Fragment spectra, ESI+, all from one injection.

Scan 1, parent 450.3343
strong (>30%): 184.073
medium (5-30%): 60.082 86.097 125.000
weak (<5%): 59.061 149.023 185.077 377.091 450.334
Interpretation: Tentative composition C23H49NO5P+. Retention time: 4.7 min.
Peak assignments: m/z 60.082 C3H10N+; m/z 86.097 C5H12N+; m/z 125.000 C2H6O4P+; m/z 184.073 C5H15NO4P+; m/z 450.334 precursor
Candidates for C23H49NO5P [M+H]+, with the chance of each: CCCCCCCCCCCCCCCCCC(=O)OP(=O)(O)OCC[N+](C)(C)C, p=0.35; something else, p=0.65

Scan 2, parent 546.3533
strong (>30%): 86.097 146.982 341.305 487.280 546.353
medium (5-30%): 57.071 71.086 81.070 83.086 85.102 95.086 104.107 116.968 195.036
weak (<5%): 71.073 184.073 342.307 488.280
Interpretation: C26H54NNaO7P+; most likely C26H54NO7P as [M+Na]+. No structure assigned. Class: Glycerophospholipids. Retention time: 4.7 min.
Peak assignments: m/z 57.071 C4H9+; m/z 71.086 C5H11+; m/z 81.070 C6H9+; m/z 83.086 C6H11+; m/z 85.102 C6H13+; m/z 86.097 C5H12N+; m/z 95.086 C7H11+; m/z 104.107 C5H14NO+; m/z 146.982 C2H5NaO4P+; m/z 487.280 C23H45NaO7P+ loss of C3H9N; m/z 546.353 precursor

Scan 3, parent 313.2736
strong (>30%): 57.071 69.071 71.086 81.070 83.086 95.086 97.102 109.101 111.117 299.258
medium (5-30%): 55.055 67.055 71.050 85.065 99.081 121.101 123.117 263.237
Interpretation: C19H37O3+; most likely C19H36O3 as [M+H]+. No structure assigned. Class: Fatty Acyls. Retention time: 4.7 min.
Peak assignments: m/z 55.055 C4H7+; m/z 57.071 C4H9+; m/z 67.055 C5H7+; m/z 69.071 C5H9+; m/z 71.050 C4H7O+; m/z 71.086 C5H11+; m/z 81.070 C6H9+; m/z 83.086 C6H11+; m/z 85.065 C5H9O+; m/z 95.086 C7H11+; m/z 97.102 C7H13+; m/z 99.081 C6H11O+; m/z 109.101 C8H13+; m/z 111.117 C8H15+; m/z 121.101 C9H13+; m/z 123.117 C9H15+; m/z 263.237 C18H31O+ loss of CH6O2

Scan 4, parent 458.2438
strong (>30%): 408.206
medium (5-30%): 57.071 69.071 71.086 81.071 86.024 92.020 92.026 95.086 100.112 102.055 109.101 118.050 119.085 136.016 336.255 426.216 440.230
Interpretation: Small ions: 119.085 C9H11+, 118.050 C4H8NO3+, 109.101 C8H13+, 102.055 C4H8NO2+, 100.112 C6H14N+, 95.086 C7H11+, 86.024 C3H4NO2+, 81.071 C6H9+, 71.086 C5H11+. Retention time: 4.7 min.

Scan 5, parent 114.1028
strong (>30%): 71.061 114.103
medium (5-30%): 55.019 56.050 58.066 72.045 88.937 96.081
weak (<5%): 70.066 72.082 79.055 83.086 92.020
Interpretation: C5H12N3+; most likely C5H11N3 as [M+H]+. No structure assigned. Retention time: 4.7 min.
Peak assignments: m/z 56.050 C3H6N+ loss of C2H6N2; m/z 58.066 C3H8N+ loss of C2H4N2; m/z 70.066 C4H8N+ loss of CH4N2; m/z 71.061 C3H7N2+ loss of C2H5N; m/z 72.082 C4H10N+ loss of CH2N2; m/z 114.103 precursor

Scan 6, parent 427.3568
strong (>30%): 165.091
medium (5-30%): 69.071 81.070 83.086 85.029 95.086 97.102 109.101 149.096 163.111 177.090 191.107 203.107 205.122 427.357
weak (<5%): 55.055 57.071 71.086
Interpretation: [M+H]+ of C29H46O2; a weak lead is CC(C)=CCCC(C)=CCCC(C)CCCC1(C)CCc2c(C)c(O)c(C)c(C)c2O1 or something close to it. Class: Prenol lipids. Retention time: 4.7 min.
Peak assignments: m/z 57.071 C4H9+; m/z 69.071 C5H9+; m/z 81.070 C6H9+; m/z 83.086 C6H11+; m/z 85.029 C4H5O2+; m/z 95.086 C7H11+; m/z 97.102 C7H13+; m/z 109.101 C8H13+; m/z 149.096 C10H13O+; m/z 163.111 C11H15O+; m/z 165.091 C10H13O2+; m/z 191.107 C12H15O2+; m/z 203.107 C13H15O2+; m/z 205.122 C13H17O2+; m/z 427.357 precursor
Candidates for C29H46O2 [M+H]+, with the chance of each: CC(C)=CCCC(C)=CCCC(C)CCCC1(C)CCc2c(C)c(O)c(C)c(C)c2O1, p=0.42; something else, p=0.58

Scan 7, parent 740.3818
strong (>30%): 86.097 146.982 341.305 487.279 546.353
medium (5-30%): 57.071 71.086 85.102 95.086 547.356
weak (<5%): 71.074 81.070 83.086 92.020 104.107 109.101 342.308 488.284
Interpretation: Small ions: 95.086 C7H11+, 86.097 C5H12N+, 85.102 C6H13+, 71.086 C5H11+. Retention time: 4.7 min.

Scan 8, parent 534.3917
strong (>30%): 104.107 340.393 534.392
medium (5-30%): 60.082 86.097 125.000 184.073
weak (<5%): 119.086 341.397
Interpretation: Probably LPC O-20:2, C28H56NO6P, as [M+H]+. Retention time: 4.7 min.
Peak assignments: m/z 60.082 C3H10N+; m/z 86.097 C5H12N+; m/z 104.107 C5H14NO+; m/z 125.000 C2H6O4P+; m/z 184.073 C5H15NO4P+; m/z 534.392 precursor

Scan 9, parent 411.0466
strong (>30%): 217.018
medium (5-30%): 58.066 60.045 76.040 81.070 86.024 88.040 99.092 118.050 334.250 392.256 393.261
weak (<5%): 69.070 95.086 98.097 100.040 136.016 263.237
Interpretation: Small ions: 118.050 C4H8NO3+, 99.092 C5H11N2+, 88.040 C3H6NO2+, 86.024 C3H4NO2+, 81.070 C6H9+, 76.040 C2H6NO2+. Retention time: 4.8 min.

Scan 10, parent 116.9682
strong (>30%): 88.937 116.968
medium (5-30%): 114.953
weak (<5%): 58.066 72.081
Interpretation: Reads as inorganic or metal-containing ion. Retention time: 4.8 min.

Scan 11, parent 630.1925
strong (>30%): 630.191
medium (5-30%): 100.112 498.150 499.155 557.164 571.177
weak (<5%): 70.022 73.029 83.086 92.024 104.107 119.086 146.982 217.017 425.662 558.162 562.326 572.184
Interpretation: Small ions: 119.086 C9H11+, 104.107 C5H14NO+, 100.112 C6H14N+, 83.086 C6H11+, 73.029 C3H5O2+. Retention time: 4.8 min.

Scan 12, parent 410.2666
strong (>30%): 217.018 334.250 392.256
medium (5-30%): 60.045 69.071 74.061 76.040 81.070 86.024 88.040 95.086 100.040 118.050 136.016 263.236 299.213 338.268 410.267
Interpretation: Small ions: 118.050 C4H8NO3+, 100.040 C4H6NO2+, 95.086 C7H11+, 88.040 C3H6NO2+, 86.024 C3H4NO2+, 81.070 C6H9+, 76.040 C2H6NO2+, 74.061 C3H8NO+, 69.071 C5H9+. Retention time: 4.8 min.

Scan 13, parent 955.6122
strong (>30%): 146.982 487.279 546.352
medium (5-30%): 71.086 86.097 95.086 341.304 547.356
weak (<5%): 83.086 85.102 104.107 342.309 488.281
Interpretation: Small ions: 95.086 C7H11+, 86.097 C5H12N+, 71.086 C5H11+. Retention time: 4.8 min.

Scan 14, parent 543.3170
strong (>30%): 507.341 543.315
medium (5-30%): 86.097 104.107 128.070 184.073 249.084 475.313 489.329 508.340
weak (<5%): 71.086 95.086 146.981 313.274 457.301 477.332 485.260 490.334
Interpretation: Losses from the precursor: HCl to 507.341. Small ions: 128.070 C6H10NO2+, 104.107 C5H14NO+, 95.086 C7H11+, 86.097 C5H12N+, 71.086 C5H11+. Retention time: 4.8 min.

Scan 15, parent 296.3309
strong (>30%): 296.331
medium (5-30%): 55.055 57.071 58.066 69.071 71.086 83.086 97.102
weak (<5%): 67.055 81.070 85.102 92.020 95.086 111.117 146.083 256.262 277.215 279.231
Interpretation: C20H42N+; most likely C20H41N as [M+H]+. No structure assigned. Retention time: 4.8 min.
Peak assignments: m/z 55.055 C4H7+; m/z 57.071 C4H9+; m/z 58.066 C3H8N+; m/z 67.055 C5H7+; m/z 69.071 C5H9+; m/z 71.086 C5H11+; m/z 81.070 C6H9+; m/z 83.086 C6H11+; m/z 85.102 C6H13+; m/z 95.086 C7H11+; m/z 97.102 C7H13+; m/z 111.117 C8H15+; m/z 296.331 precursor

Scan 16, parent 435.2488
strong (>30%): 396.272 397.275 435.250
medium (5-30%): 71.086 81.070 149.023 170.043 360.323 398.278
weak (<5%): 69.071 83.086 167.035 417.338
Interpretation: Small ions: 81.070 C6H9+, 71.086 C5H11+. Retention time: 4.8 min.

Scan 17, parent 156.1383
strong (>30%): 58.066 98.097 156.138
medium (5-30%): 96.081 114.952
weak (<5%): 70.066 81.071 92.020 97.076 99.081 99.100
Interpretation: Tentatively Triacetonamine, CC1(C)CC(=O)CC(C)(C)N1 (C9H17NO, [M+H]+). Retention time: 4.8 min.
Peak assignments: m/z 58.066 C3H8N+ loss of C6H10O; m/z 96.081 C6H10N+ loss of C3H8O; m/z 98.097 C6H12N+ loss of C3H6O; m/z 156.138 precursor
Candidates for C9H17NO [M+H]+, with the chance of each: Triacetonamine, CC1(C)CC(=O)CC(C)(C)N1, p=0.66; something else, p=0.34

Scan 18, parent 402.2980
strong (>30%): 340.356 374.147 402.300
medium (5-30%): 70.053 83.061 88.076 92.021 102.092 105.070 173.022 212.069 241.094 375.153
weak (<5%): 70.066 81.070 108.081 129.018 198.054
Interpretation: The ion is C23H41NNaO3+. Another ion of the same compound would help confirm this. Retention time: 4.8 min.

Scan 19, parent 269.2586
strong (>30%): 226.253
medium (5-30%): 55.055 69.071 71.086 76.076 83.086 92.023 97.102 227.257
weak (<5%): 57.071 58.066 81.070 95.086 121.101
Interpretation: Tentative composition C16H33N2O+. Retention time: 4.9 min.
Peak assignments: m/z 55.055 C4H7+; m/z 57.071 C4H9+; m/z 69.071 C5H9+; m/z 71.086 C5H11+; m/z 76.076 C3H10NO+; m/z 83.086 C6H11+; m/z 95.086 C7H11+; m/z 97.102 C7H13+; m/z 226.253 C15H32N+ loss of HNCO

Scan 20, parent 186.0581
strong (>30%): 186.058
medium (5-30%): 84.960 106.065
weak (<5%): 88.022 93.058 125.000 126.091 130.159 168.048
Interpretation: Tentative composition C8H12NO2S+. Retention time: 4.9 min.
Peak assignments: m/z 88.022 C3H6NS+ loss of C5H6O2; m/z 93.058 C6H7N+•; m/z 106.065 C7H8N+ loss of CH4O2S; m/z 126.091 C7H12NO+ loss of COS; m/z 168.048 C8H10NOS+ loss of H2O; m/z 186.058 precursor

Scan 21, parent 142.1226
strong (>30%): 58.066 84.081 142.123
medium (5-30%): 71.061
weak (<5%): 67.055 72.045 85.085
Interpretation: C8H16NO+; most likely C8H15NO as [M+H]+. No structure assigned. Retention time: 4.9 min.
Peak assignments: m/z 58.066 C3H8N+ loss of C5H8O; m/z 72.045 C3H6NO+ loss of C5H10; m/z 84.081 C5H10N+ loss of C3H6O; m/z 142.123 precursor

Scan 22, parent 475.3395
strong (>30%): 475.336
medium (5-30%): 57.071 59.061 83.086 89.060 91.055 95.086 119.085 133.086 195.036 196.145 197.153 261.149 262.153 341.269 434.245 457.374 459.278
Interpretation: Small ions: 133.086 C6H13O3+, 119.085 C9H11+, 95.086 C7H11+, 91.055 C7H7+, 89.060 C4H9O2+, 83.086 C6H11+, 59.061 C2H7N2+, 57.071 C4H9+. Retention time: 4.9 min.

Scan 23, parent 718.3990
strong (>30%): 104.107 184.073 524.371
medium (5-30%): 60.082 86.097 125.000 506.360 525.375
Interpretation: Small ions: 104.107 C5H14NO+, 86.097 C5H12N+. Retention time: 4.9 min.

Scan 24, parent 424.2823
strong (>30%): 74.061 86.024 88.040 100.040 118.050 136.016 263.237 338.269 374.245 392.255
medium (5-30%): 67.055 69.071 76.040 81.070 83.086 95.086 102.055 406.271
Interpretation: Small ions: 118.050 C4H8NO3+, 102.055 C4H8NO2+, 100.040 C4H6NO2+, 95.086 C7H11+, 88.040 C3H6NO2+, 86.024 C3H4NO2+, 83.086 C6H11+, 81.070 C6H9+, 76.040 C2H6NO2+, 74.061 C3H8NO+, 69.071 C5H9+, 67.055 C5H7+. Retention time: 4.9 min.

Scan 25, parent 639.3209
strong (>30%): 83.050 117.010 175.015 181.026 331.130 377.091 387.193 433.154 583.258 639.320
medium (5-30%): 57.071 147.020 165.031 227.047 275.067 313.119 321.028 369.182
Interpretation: Small ions: 83.050 C5H7O+. Retention time: 4.9 min.

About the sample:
Source: Homo sapiens
Instrument: Q-Exactive MS
Study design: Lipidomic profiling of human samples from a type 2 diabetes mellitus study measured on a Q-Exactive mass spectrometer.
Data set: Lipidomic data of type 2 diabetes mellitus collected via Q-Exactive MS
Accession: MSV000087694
